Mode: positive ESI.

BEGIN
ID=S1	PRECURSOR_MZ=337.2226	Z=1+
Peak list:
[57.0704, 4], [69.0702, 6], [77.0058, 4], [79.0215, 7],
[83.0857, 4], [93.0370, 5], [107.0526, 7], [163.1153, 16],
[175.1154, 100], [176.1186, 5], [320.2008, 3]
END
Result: Tentative composition C16H33O7+. Another ion of the same compound would help confirm this. Some main peaks are unassigned, so the spectrum may be mixed. tR 2.5 min.

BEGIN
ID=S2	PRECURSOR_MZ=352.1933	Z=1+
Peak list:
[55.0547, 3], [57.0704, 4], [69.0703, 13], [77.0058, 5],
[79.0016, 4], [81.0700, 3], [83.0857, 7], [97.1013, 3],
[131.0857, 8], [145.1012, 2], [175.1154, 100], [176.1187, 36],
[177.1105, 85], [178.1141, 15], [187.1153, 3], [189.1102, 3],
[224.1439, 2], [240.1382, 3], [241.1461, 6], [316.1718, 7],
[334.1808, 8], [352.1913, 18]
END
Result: By mass alone: 131.0857 C10H11+, 83.0857 C6H11+, 69.0703 C5H9+. No formula scored well. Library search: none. tR 2.5 min.

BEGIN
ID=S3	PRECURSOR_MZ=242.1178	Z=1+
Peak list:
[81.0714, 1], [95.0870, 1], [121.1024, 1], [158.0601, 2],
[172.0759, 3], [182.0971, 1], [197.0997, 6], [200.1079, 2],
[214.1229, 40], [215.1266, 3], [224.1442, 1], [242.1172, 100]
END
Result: C15H16NO2+; most likely C15H15NO2 as [M+H]+. No structure assigned. Estimated probability 0.83. tR 2.5 min.
Peak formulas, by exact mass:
  158.0601 C10H8NO+ (loss of C5H8O)
  172.0759 C11H10NO+ (loss of C4H6O)
  200.1079 C13H14NO+ (loss of C2H2O)
  214.1229 C14H16NO+ (loss of CO)
  242.1172 C15H16NO2+ (precursor)

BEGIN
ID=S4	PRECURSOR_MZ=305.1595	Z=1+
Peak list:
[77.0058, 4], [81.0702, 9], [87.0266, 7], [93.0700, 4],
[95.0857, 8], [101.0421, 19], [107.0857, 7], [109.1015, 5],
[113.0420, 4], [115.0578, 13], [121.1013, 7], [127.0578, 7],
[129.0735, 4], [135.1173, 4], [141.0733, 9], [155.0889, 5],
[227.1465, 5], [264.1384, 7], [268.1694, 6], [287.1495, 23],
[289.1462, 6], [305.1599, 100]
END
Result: Neutral losses: H2O to 287.1495. By mass alone: 135.1173 C10H15+, 121.1013 C9H13+, 109.1015 C8H13+, 107.0857 C8H11+, 95.0857 C7H11+, 93.0700 C7H9+, 81.0702 C6H9+. No formula scored well. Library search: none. tR 2.6 min.

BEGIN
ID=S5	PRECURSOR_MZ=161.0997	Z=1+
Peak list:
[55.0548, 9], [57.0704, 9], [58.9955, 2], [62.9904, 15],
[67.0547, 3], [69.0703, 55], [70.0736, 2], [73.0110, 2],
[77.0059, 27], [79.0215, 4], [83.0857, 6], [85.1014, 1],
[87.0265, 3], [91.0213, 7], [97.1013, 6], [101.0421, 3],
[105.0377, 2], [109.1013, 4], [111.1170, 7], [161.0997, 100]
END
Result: C8H17OS+; most likely C8H16OS as [M+H]+. No structure assigned. Estimated probability 0.85. tR 2.6 min.
Peak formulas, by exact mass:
  55.0548 C4H7+ (loss of C4H10OS)
  57.0704 C4H9+ (loss of C4H8OS)
  62.9904 CH3OS+ (loss of C7H14)
  67.0547 C5H7+ (loss of C3H10OS)
  69.0703 C5H9+ (loss of C3H8OS)
  73.0110 C3H5S+ (loss of C5H12O)
  77.0059 C2H5OS+ (loss of C6H12)
  79.0215 C2H7OS+ (loss of C6H10)
  83.0857 C6H11+ (loss of C2H6OS)
  87.0265 C4H7S+ (loss of C4H10O)
  91.0213 C3H7OS+ (loss of C5H10)
  97.1013 C7H13+ (loss of CH4OS)
  101.0421 C5H9S+ (loss of C3H8O)
  109.1013 C8H13+ (loss of H4OS)
  111.1170 C8H15+ (loss of H2OS)
  161.0997 C8H17OS+ (precursor)
Ranked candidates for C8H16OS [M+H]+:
  1-sulfinyloctane, CCCCCCCC=S=O 0.22
  3-butyl-1-oxido-2,3,4,5-tetrahydrothiophen-1-ium, CCCCC1CC[S+]([O-])C1 0.04
  2,4,6-trimethylthiane 1-oxide, CC1CC(C)S(=O)C(C)C1 0.04
  not listed 0.70

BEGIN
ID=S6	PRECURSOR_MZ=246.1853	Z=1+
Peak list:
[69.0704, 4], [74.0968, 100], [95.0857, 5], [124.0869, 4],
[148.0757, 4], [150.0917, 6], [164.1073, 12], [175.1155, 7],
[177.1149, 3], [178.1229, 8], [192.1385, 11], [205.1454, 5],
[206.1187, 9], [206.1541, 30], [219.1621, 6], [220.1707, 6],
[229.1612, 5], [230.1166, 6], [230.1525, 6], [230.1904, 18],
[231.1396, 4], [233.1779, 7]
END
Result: C16H24NO+; most likely C16H23NO as [M+H]+. No structure assigned. Estimated probability 0.83. tR 2.6 min.
Peak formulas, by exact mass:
  69.0704 C5H9+ (loss of C11H15NO)
  74.0968 C4H12N+ (loss of C12H12O)
  95.0857 C7H11+ (loss of C9H13NO)
  150.0917 C9H12NO+ (loss of C7H12)
  164.1073 C10H14NO+ (loss of C6H10)
  178.1229 C11H16NO+ (loss of C5H8)
  192.1385 C12H18NO+ (loss of C4H6)
  206.1541 C13H20NO+ (loss of C3H4)
  220.1707 C14H22NO+ (loss of C2H2)

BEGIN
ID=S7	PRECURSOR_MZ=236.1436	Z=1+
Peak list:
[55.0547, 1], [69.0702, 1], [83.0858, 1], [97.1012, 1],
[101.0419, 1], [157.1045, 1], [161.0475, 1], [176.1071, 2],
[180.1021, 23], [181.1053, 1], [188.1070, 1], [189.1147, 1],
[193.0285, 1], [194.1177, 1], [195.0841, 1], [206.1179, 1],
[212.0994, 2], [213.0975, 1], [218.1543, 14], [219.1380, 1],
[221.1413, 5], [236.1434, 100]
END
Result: The ion is C17H18N+. Another ion of the same compound would help confirm this. tR 2.6 min.

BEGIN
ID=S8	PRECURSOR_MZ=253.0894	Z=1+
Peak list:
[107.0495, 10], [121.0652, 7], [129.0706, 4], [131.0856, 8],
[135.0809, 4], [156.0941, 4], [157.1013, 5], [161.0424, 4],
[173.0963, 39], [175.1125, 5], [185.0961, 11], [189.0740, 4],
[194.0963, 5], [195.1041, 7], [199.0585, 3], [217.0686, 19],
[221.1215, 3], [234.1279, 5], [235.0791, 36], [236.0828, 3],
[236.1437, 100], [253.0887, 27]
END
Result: Tentative composition C13H17O3S+. Estimated probability 0.52. tR 2.6 min.
Peak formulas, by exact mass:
  107.0495 C7H7O+ (loss of C6H10O2S)
  121.0652 C8H9O+ (loss of C5H8O2S)
  131.0856 C10H11+ (loss of C3H6O3S)
  135.0809 C9H11O+ (loss of C4H6O2S)
  157.1013 C12H13+ (loss of CH4O3S)
  173.0963 C12H13O+ (loss of CH4O2S)
  175.1125 C12H15O+ (loss of CH2O2S)
  185.0961 C13H13O+ (loss of H4O2S)
  189.0740 C12H13S+ (loss of CH2O2 + H2O)
  217.0686 C13H13OS+ (loss of 2 H2O)
  235.0791 C13H15O2S+ (loss of H2O)
  253.0887 C13H17O3S+ (precursor)

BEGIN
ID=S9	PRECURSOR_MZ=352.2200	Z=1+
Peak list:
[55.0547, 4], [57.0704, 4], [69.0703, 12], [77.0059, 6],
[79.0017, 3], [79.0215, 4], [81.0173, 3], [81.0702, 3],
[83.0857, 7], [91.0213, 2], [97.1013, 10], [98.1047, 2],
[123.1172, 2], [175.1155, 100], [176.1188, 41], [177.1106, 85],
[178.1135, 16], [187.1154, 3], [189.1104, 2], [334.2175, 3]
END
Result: By mass alone: 97.1013 C7H13+, 83.0857 C6H11+, 69.0703 C5H9+. No formula scored well. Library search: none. tR 2.6 min.

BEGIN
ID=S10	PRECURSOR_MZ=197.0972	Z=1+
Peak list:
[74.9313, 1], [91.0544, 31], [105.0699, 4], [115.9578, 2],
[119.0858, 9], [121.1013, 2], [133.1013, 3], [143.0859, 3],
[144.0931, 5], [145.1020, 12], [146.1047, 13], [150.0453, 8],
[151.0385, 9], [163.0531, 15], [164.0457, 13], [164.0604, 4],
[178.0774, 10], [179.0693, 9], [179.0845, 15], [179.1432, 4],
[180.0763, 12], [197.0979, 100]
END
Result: The ion is C9H18NaOS+. Another ion of the same compound would help confirm this. tR 2.6 min.

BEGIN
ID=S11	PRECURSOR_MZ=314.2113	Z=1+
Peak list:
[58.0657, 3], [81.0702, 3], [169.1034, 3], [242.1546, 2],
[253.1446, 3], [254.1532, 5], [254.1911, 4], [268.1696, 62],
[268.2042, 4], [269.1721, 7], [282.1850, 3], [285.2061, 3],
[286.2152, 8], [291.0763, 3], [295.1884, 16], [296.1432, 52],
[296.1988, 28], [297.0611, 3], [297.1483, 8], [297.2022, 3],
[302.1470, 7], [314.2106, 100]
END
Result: The ion is C20H28NO2+. tR 2.7 min.

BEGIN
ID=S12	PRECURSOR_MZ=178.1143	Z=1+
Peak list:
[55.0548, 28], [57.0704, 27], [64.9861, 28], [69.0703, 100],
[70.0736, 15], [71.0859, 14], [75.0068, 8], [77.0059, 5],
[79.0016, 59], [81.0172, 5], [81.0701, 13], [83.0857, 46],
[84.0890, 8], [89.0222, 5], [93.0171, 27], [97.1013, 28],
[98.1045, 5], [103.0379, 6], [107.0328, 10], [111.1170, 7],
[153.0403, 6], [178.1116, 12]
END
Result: No formula scored well. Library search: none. tR 2.7 min.

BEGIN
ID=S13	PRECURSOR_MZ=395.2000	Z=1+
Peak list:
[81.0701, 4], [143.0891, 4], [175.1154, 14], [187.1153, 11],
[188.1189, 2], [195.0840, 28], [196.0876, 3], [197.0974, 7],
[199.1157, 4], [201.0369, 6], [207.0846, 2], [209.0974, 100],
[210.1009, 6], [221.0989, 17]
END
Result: Tentative composition C20H31N2O4S+. Estimated probability 0.78. tR 2.7 min.
Peak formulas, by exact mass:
  175.1154 C9H19OS+
  187.1153 C10H19OS+
  195.0840 C11H15OS+
  197.0974 C14H13O+ (loss of C6H18N2O3S)
  199.1157 C11H19OS+ (loss of C9H12N2O3)
  201.0369 C12H9OS+ (loss of C8H22N2O3)
  209.0974 C15H13O+ (loss of C5H18N2O3S)
  221.0989 C13H17OS+ (loss of C7H14N2O3)

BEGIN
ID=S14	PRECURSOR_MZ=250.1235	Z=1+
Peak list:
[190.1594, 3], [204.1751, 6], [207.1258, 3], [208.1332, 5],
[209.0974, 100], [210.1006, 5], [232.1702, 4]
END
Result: Formula candidates: C17H16NO+ (39% of fragment height). If right, neutral C17H15NO, [M+H]+. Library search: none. tR 2.7 min.

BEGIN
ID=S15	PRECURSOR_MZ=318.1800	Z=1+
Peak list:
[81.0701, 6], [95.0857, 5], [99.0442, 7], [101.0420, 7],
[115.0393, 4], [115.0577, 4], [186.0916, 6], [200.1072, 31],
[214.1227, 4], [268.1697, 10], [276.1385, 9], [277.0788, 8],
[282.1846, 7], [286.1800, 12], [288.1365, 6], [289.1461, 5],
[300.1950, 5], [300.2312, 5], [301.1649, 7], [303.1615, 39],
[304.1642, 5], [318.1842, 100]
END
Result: By mass alone: 115.0393 C5H7O3+, 95.0857 C7H11+, 81.0701 C6H9+. No formula scored well. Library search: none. tR 2.7 min.

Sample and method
Source given for the study: environmental samples
Acquired on: Q Exactive
Preparation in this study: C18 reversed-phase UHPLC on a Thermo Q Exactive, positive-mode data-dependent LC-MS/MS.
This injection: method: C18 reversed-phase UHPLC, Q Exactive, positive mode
Title: EMP 500 Metabolomics
MassIVE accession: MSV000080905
